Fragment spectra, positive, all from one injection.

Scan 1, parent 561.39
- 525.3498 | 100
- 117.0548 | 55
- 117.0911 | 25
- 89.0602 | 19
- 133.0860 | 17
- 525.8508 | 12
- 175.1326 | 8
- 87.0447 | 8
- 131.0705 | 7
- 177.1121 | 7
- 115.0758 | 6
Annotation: Low-mass fragments fit 117.0548 C5H9O3+, 89.0602 C4H9O2+, 87.0447 C4H7O2+. Often a marker: 89.0602 (polyethylene glycol unit); isomers are possible. Retention time: 457 s.

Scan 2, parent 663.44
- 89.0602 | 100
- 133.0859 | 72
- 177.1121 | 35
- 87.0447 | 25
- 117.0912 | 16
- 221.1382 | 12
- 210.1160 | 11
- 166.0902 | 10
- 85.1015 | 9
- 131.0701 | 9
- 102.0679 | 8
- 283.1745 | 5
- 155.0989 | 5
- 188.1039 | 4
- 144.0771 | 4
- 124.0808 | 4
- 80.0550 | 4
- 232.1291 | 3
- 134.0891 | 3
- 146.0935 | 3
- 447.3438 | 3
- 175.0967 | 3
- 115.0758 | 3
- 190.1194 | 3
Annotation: Low-mass fragments fit 89.0602 C4H9O2+, 87.0447 C4H7O2+, 85.1015 C6H13+. Often a marker: 89.0602 (polyethylene glycol unit); isomers are possible. Retention time: 468 s.

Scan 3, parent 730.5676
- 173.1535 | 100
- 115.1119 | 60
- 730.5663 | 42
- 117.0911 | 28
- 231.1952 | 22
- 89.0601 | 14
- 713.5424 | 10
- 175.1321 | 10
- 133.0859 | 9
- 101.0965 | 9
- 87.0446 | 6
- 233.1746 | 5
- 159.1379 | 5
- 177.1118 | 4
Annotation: Low-mass fragments fit 89.0601 C4H9O2+, 87.0446 C4H7O2+. Retention time: 469 s.

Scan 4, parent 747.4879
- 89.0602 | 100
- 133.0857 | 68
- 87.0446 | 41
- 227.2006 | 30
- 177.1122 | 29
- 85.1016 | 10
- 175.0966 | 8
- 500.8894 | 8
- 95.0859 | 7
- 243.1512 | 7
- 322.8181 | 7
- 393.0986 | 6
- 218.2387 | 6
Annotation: Low-mass fragments fit 95.0859 C7H11+, 89.0602 C4H9O2+, 87.0446 C4H7O2+, 85.1016 C6H13+. Often a marker: 89.0602 (polyethylene glycol unit); isomers are possible. Retention time: 464 s.

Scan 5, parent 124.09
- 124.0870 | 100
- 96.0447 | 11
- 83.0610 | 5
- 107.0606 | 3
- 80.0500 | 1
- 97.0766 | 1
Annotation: Unknown. Retention time: 461 s.

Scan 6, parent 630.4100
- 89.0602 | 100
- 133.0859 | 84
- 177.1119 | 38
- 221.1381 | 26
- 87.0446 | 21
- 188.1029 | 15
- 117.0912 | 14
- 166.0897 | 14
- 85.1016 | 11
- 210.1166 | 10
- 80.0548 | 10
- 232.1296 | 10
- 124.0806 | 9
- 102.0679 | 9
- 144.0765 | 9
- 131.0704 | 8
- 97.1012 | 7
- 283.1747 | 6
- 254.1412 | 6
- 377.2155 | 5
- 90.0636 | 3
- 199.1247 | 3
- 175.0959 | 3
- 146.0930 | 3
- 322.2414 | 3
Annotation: Low-mass fragments fit 97.1012 C7H13+, 89.0602 C4H9O2+, 87.0446 C4H7O2+, 85.1016 C6H13+. Often a marker: 89.0602 (polyethylene glycol unit); isomers are possible. Retention time: 469 s.

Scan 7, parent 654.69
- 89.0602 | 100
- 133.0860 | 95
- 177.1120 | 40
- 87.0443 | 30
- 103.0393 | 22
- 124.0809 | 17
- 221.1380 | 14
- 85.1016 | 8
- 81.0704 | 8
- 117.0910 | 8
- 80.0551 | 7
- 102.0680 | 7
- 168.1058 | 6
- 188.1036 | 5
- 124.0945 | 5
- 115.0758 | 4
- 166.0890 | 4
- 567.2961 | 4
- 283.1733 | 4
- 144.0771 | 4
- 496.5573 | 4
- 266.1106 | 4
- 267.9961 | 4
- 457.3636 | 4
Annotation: Low-mass fragments fit 103.0393 C4H7O3+, 89.0602 C4H9O2+, 87.0443 C4H7O2+, 85.1016 C6H13+, 81.0704 C6H9+. Often a marker: 89.0602 (polyethylene glycol unit); isomers are possible. Retention time: 468 s.

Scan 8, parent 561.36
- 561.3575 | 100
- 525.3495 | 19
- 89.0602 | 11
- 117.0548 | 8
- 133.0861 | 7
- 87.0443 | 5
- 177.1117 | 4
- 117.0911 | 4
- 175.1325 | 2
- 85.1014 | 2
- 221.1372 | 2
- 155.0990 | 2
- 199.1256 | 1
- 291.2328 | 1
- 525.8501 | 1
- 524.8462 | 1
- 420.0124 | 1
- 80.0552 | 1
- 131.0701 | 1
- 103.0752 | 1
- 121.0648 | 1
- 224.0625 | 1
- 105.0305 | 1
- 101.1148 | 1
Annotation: Low-mass fragments fit 117.0548 C5H9O3+, 89.0602 C4H9O2+, 87.0443 C4H7O2+, 85.1014 C6H13+. Often a marker: 89.0602 (polyethylene glycol unit); isomers are possible. Retention time: 461 s.

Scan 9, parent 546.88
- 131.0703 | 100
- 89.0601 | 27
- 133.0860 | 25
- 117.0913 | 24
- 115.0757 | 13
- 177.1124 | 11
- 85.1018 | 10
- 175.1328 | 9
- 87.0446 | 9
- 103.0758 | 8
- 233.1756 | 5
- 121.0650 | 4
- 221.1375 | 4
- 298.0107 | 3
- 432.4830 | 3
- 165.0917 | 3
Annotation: Low-mass fragments fit 89.0601 C4H9O2+, 87.0446 C4H7O2+, 85.1018 C6H13+. Often a marker: 89.0601 (polyethylene glycol unit); isomers are possible. Retention time: 462 s.

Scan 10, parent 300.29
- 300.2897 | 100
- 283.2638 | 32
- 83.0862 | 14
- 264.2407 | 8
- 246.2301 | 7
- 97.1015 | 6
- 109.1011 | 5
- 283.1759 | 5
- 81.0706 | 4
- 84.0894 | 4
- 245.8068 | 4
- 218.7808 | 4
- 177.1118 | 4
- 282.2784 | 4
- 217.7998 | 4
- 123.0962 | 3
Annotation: Low-mass fragments fit 97.1015 C7H13+, 83.0862 C6H11+, 81.0706 C6H9+. Retention time: 457 s.

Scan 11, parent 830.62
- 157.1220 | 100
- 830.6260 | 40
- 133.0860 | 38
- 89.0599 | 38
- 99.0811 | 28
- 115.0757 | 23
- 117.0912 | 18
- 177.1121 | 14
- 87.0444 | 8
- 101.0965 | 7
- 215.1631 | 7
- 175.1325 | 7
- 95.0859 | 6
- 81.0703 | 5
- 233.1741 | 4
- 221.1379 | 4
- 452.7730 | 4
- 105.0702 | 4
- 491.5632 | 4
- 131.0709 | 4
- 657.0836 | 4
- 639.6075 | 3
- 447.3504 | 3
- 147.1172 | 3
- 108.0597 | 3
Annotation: Low-mass fragments fit 99.0811 C6H11O+, 95.0859 C7H11+, 89.0599 C4H9O2+, 87.0444 C4H7O2+. Often a marker: 89.0599 (polyethylene glycol unit); isomers are possible. Retention time: 468 s.

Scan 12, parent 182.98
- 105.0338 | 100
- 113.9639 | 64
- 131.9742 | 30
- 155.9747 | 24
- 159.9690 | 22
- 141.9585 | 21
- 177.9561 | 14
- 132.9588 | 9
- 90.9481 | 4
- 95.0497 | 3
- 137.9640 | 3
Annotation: Likely inorganic or metal-containing ion. Retention time: 458 s.

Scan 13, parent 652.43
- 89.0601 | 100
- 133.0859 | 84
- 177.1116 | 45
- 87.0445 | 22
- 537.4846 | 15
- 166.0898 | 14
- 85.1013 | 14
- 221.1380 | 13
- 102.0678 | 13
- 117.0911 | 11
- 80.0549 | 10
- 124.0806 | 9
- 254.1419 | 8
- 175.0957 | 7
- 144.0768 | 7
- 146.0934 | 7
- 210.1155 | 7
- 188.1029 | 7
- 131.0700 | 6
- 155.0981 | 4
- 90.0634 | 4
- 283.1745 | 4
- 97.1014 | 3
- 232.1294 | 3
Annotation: Low-mass fragments fit 89.0601 C4H9O2+, 87.0445 C4H7O2+, 85.1013 C6H13+. Often a marker: 89.0601 (polyethylene glycol unit); isomers are possible. Retention time: 468 s.

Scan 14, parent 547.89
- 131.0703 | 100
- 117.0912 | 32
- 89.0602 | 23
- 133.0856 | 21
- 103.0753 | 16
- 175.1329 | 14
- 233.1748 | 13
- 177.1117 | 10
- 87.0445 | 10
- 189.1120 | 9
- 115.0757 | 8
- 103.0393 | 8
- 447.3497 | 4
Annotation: Low-mass fragments fit 103.0393 C4H7O3+, 89.0602 C4H9O2+, 87.0445 C4H7O2+. Often a marker: 89.0602 (polyethylene glycol unit); isomers are possible. Retention time: 465 s.

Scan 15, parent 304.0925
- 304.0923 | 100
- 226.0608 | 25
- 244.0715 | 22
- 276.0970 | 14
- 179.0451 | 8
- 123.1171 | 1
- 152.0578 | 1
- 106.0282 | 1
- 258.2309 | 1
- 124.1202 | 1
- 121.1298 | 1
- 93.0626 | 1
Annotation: Low-mass fragments fit 123.1171 C9H15+. Retention time: 462 s.

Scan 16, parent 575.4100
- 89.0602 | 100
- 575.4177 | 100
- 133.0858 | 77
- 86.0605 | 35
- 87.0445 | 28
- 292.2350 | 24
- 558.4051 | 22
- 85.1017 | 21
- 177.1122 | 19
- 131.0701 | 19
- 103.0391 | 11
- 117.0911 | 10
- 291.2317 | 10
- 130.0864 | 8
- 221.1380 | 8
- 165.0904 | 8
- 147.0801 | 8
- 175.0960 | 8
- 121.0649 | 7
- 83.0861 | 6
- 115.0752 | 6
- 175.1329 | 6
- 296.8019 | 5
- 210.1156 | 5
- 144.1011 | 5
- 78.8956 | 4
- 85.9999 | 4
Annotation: Low-mass fragments fit 103.0391 C4H7O3+, 89.0602 C4H9O2+, 87.0445 C4H7O2+, 86.0605 C4H8NO+, 85.1017 C6H13+, 83.0861 C6H11+. Often a marker: 89.0602 (polyethylene glycol unit); isomers are possible. Retention time: 458 s.

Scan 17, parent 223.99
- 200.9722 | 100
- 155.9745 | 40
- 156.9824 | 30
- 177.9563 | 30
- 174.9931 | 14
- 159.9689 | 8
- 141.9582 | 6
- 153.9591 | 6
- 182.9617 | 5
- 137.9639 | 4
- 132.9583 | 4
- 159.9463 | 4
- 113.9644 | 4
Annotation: Likely inorganic or metal-containing ion. Retention time: 458 s.

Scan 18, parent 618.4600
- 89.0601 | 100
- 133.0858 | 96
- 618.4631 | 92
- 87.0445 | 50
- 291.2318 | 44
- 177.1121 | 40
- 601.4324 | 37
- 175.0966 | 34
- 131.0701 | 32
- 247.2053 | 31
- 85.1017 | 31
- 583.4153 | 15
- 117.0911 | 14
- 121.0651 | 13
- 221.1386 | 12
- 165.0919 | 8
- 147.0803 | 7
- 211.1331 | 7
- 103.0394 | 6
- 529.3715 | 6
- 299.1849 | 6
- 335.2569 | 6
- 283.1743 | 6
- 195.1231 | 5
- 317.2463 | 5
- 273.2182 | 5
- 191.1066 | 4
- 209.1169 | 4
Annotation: Low-mass fragments fit 103.0394 C4H7O3+, 89.0601 C4H9O2+, 87.0445 C4H7O2+, 85.1017 C6H13+. Often a marker: 89.0601 (polyethylene glycol unit); isomers are possible. Retention time: 457 s.

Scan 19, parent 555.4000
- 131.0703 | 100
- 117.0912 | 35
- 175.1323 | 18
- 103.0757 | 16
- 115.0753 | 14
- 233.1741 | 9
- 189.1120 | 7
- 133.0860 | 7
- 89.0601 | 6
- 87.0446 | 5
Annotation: Low-mass fragments fit 89.0601 C4H9O2+, 87.0446 C4H7O2+. Retention time: 459 s.

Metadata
Source: Homo sapiens
Mass spectrometer: Q Exactive
Material: feces
Method: Q Exactive
Data set: AMG SeedGrant
